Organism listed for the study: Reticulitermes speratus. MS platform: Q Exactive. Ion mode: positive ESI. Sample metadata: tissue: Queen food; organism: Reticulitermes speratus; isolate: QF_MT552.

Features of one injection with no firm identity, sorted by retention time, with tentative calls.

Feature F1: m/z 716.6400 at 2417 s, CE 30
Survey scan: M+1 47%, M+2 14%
ions = [(57.0344,14,"C3H5O+"),(57.0708,27,"C4H9+"),(67.0550,10,"C5H7+"),(71.0862,32,"C5H11+"),(81.0704,15,"C6H9+"),(83.0863,22,"C6H11+"),(85.1017,26,"C6H13+"),(87.1067,9),(95.0862,21,"C7H11+"),(97.1012,20,"C7H13+"),(109.1016,14,"C8H13+"),(111.1176,13,"C8H15+"),(205.2325,12),(341.3048,100),(342.3091,24),(397.3336,16)]
Ion C42H86NO7+, likely [M+NH4]+ of C42H82O7; structure open. (p = 0.98).
Chance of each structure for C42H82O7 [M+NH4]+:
- CCCCCCCCCCCCCCCCCC(=O)OCC(COCC(O)CO)OC(=O)CCCCCCCCCCCCCCCCC, p=16%
- CCCCCCCCCCCCCCCCCC(=O)OCC(COC(=O)CCCCCCCCCCCCCCCCC)OCC(O)CO (in silico), p=6%
- CCCCCCCCCCCCCCCCCC(=O)OCC(O)COCC(CO)OC(=O)CCCCCCCCCCCCCCCCC, p=5%
- CC(C)CCCCCCCCCCCCCCC(=O)OCC(O)COCC(O)COC(=O)CCCCCCCCCCCCCCC(C)C, p=5%
- CCCCCCCCCCCCCCCCCC(=O)OCC(O)COCC(O)COC(=O)CCCCCCCCCCCCCCCCC, p=4%
- not listed, p=64%

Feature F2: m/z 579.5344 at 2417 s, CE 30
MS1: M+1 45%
ions = [(55.0550,14,"C4H7+"),(57.0708,85,"C4H9+"),(67.0550,18,"C5H7+"),(69.0706,22,"C5H9+"),(71.0864,100,"C5H11+"),(81.0707,47,"C6H9+"),(83.0862,26,"C6H11+"),(85.1022,56,"C6H13+"),(95.0863,79,"C7H11+"),(97.1019,37,"C7H13+"),(109.1021,39,"C8H13+"),(111.1178,21,"C8H15+"),(123.1174,19,"C9H15+"),(137.1324,11,"C10H17+"),(141.1275,8,"C9H17O+"),(239.2381,13,"C16H31O+"),(503.8983,8),(579.5353,48,"precursor")]
Ion C37H71O4+, likely [M+H-H2O]+ of C37H72O5; structure open. (p = 0.86)

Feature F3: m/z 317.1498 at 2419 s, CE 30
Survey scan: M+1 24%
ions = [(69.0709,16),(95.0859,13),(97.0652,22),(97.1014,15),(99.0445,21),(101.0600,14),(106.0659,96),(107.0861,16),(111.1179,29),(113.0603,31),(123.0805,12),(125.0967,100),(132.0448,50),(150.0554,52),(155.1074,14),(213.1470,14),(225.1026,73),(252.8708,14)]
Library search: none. Ranked ion formulas (unconfirmed): C17H21N2O4+ (77% of fragment height). If right, neutral C17H20N2O4, [M+H]+. Under C17H21N2O4+: fragments: 225.1026 C14H13N2O+, 155.1074 C9H15O2+, 150.0554 C8H8NO2+, 132.0448 C8H6NO+, 125.0967 C8H13O+, 123.0805 C8H11O+, 113.0603 C6H9O2+, 111.1179 C8H15+, 107.0861 C8H11+, 106.0659 C7H8N+, 101.0600 C5H9O2+, 99.0445 C5H7O2+, 97.1014 C7H13+, 97.0652 C6H9O+, 95.0859 C7H11+, 69.0709 C5H9+.

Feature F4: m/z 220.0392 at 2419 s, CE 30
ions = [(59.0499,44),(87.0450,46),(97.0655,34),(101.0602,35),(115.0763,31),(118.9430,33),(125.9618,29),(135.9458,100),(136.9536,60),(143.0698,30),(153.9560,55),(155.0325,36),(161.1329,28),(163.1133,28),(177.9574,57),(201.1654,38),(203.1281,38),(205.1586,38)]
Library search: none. Formula: undetermined.

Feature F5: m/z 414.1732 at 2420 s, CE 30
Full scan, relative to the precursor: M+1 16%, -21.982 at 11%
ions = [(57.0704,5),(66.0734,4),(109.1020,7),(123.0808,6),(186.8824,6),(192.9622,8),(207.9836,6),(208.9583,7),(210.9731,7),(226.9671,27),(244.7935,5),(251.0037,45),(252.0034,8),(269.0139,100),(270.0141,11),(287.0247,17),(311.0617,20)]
Reads as iron adduct ion (FeC16H38O6S+). (p = 0.77)

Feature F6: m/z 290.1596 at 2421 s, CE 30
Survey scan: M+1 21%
ions = [(57.0706,11,"C4H9+"),(65.9502,8),(69.0707,70,"C5H9+"),(70.0738,40),(95.0858,8,"C7H11+"),(97.1021,10,"C7H13+"),(101.0607,12,"C5H9O2+"),(111.1174,100,"C8H15+"),(112.1207,79),(113.1243,23),(123.0810,8,"C8H11O+"),(127.0753,11,"C7H11O2+"),(129.0550,8,"C6H9O3+"),(169.0866,39,"C9H13O3+"),(171.1392,13,"C10H19O2+"),(227.1296,14),(231.1810,8),(234.1774,9)]
Tentative composition C13H24NO6+. (p = 0.64)

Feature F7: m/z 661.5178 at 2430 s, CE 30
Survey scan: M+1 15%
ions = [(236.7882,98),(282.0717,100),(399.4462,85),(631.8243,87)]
Tentative composition C39H74KO5+. This ion alone may not settle the call. Some main peaks are unassigned, so the spectrum may be mixed.

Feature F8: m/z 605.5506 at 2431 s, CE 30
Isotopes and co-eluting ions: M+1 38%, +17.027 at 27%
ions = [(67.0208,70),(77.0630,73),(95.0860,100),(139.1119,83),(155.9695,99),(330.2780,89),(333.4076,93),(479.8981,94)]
Tentative composition C39H73O4+.

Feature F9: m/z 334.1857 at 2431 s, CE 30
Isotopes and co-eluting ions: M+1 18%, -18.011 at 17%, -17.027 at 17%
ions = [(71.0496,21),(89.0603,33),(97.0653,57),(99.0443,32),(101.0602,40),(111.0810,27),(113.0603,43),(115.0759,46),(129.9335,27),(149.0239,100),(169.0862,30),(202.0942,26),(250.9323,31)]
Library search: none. Formula: undetermined.

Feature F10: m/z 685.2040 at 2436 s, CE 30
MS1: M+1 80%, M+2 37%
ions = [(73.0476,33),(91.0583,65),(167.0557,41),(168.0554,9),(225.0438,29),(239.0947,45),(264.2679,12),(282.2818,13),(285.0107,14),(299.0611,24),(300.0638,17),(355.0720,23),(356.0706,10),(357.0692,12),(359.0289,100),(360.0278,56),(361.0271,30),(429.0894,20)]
Likely siloxane background ion. (p = 0.95)

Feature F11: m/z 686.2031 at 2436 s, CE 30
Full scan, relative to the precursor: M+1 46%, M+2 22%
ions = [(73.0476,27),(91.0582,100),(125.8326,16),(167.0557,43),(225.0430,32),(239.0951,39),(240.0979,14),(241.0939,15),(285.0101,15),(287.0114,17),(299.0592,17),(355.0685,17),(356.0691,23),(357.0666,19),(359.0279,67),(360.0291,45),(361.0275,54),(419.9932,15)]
Likely siloxane background ion. (p = 0.95)

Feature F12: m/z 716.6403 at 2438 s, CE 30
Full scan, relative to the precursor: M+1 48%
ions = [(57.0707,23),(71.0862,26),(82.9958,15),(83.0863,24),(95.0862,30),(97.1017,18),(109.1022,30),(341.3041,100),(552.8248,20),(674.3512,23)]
Ion C42H86NO7+, likely [M+NH4]+ of C42H82O7; structure open.

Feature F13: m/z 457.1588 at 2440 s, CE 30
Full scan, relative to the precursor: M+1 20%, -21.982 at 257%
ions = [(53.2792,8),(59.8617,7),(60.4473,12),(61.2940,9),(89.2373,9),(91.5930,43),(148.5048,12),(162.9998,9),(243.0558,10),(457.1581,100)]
The ion is C21H26N2NaO8+. This ion alone may not settle the call.

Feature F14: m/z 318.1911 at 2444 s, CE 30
ions = [(69.0706,15,"C5H9+"),(97.0648,19,"C6H9O+"),(97.1015,12,"C7H13+"),(99.0445,18,"C5H7O2+"),(101.0603,17,"C5H9O2+"),(103.9160,12),(106.0659,44),(107.0861,15,"C8H11+"),(109.1021,21,"C8H13+"),(111.1174,39,"C8H15+"),(113.0601,17,"C6H9O2+"),(115.0756,16,"C6H11O2+"),(125.0965,100,"C8H13O+"),(132.0445,12),(150.0545,17,"C8H8NO2+"),(213.1488,34,"C12H21O3+"),(226.1041,13),(286.9857,12)]
Tentative composition C15H28NO6+. (p = 0.78) The spectrum may be mixed.

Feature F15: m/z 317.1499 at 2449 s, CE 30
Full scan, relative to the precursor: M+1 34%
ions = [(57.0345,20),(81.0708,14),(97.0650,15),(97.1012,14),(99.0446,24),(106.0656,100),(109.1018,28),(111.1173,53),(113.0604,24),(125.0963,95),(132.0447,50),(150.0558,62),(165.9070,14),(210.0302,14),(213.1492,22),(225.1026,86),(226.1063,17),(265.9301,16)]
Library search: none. Ranked ion formulas (unconfirmed): C17H21N2O4+ (72% of fragment height). If right, neutral C17H20N2O4, [M+H]+. Under C17H21N2O4+: main product ions: 225.1026 C14H13N2O+, 150.0558 C8H8NO2+, 132.0447 C8H6NO+, 125.0963 C8H13O+, 113.0604 C6H9O2+, 111.1173 C8H15+, 109.1018 C8H13+, 106.0656 C7H8N+, 99.0446 C5H7O2+, 97.1012 C7H13+, 97.0650 C6H9O+, 81.0708 C6H9+, 57.0345 C3H5O+.

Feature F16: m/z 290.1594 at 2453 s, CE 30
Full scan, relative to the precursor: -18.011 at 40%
ions = [(57.0708,10,"C4H9+"),(69.0708,64,"C5H9+"),(70.0739,25),(97.1018,9,"C7H13+"),(101.0606,12,"C5H9O2+"),(108.0749,7),(109.0654,13,"C7H9O+"),(111.0440,10,"C6H7O2+"),(111.1174,100,"C8H15+"),(112.1207,74),(113.1241,28),(123.0811,11,"C8H11O+"),(127.0758,9,"C7H11O2+"),(167.1081,8,"C10H15O2+"),(169.0863,37,"C9H13O3+"),(184.8236,8),(185.1190,8),(227.1278,17,"C12H19O4+ (CH5NO2 lost)")]
Tentative composition C13H24NO6+. (p = 0.64)

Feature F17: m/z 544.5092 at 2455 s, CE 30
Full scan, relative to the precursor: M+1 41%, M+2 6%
ions = [(69.0705,31,"C5H9+"),(81.0707,100,"C6H9+"),(83.0861,18,"C6H11+"),(93.0703,32,"C7H9+"),(95.0861,86,"C7H11+"),(107.0864,66,"C8H11+"),(109.1018,69,"C8H13+"),(119.0861,16,"C9H11+"),(121.1019,81,"C9H13+"),(123.1174,46,"C9H15+"),(133.1019,16,"C10H13+"),(135.1167,47,"C10H15+"),(137.1329,19,"C10H17+"),(147.1171,25,"C11H15+"),(149.1325,53,"C11H17+"),(161.1332,21,"C12H17+"),(163.1485,29,"C12H19+"),(217.1957,22,"C16H25+")]
Ion C36H66NO2+, likely [M+NH4]+ of C36H62O2; structure open. (p = 0.82)

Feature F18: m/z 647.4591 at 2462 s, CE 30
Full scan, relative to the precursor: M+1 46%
ions = [(57.0707,13,"C4H9+"),(71.9370,2),(71.9416,4),(72.0530,2),(147.1170,10,"C11H15+"),(189.1641,5,"C14H21+"),(235.0524,2,"C12H12O3P+"),(291.1145,11,"C16H20O3P+"),(329.1661,2),(347.1770,21),(348.1799,3),(385.2288,5),(403.2400,3,"C24H36O3P+"),(441.2920,25),(442.2949,7),(591.3959,6),(592.3975,3),(647.4592,100,"precursor")]
Tentatively Irgafos 168, CC(C)(C)c1ccc(OP(Oc2ccc(C(C)(C)C)cc2C(C)(C)C)Oc2ccc(C(C)(C)C)cc2C(C)(C)C)c(C(C)(C)C)c1 (C42H63O3P, [M+H]+). (p = 0.60).
Chance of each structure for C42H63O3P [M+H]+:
- Irgafos 168, CC(C)(C)c1ccc(OP(Oc2ccc(C(C)(C)C)cc2C(C)(C)C)Oc2ccc(C(C)(C)C)cc2C(C)(C)C)c(C(C)(C)C)c1, p=60%
- tris(3,5-ditert-butylphenyl) phosphite, CC(C)(C)c1cc(OP(Oc2cc(C(C)(C)C)cc(C(C)(C)C)c2)Oc2cc(C(C)(C)C)cc(C(C)(C)C)c2)cc(C(C)(C)C)c1, p=4%
- not listed, p=36%

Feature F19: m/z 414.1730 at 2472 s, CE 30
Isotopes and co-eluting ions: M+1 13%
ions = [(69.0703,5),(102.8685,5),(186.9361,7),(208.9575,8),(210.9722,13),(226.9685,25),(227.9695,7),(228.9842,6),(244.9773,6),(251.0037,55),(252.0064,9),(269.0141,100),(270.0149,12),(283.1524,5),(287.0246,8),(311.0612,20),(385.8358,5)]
Reads as iron adduct ion (FeC16H38O6S+). (p = 0.77)

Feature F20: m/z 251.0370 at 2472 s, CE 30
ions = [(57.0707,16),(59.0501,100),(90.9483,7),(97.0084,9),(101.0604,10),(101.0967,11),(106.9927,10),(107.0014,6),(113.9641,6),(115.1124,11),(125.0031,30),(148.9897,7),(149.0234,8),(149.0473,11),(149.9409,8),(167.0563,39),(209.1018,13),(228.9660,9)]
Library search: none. Formula: undetermined. The spectrum may be mixed.

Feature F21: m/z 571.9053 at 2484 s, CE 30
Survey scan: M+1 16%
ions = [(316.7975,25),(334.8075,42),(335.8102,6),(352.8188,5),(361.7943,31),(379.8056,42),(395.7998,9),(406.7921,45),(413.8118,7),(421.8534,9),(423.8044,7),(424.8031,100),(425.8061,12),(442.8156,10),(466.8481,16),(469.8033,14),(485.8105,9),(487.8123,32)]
Likely inorganic or metal-containing ion. (p = 0.80)

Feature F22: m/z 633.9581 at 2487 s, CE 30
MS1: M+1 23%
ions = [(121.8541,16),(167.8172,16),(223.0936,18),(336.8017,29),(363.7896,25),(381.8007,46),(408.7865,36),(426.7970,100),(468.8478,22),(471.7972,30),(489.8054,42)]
Likely inorganic or metal-containing ion. (p = 0.80)

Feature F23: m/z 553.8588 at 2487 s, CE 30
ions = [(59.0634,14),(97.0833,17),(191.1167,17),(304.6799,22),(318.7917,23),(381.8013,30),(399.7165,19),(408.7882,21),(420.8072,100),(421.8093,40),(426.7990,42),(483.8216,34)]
Likely inorganic or metal-containing ion. (p = 0.80)

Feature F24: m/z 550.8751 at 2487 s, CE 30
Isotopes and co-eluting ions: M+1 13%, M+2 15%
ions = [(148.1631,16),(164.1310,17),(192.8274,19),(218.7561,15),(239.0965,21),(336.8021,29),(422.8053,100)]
Likely inorganic or metal-containing ion. (p = 0.65)

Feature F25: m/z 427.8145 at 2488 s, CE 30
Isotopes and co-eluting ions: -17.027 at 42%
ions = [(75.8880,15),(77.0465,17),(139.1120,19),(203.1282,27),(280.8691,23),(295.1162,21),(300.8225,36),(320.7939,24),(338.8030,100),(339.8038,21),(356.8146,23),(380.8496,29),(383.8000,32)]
Likely inorganic or metal-containing ion. (p = 0.80)
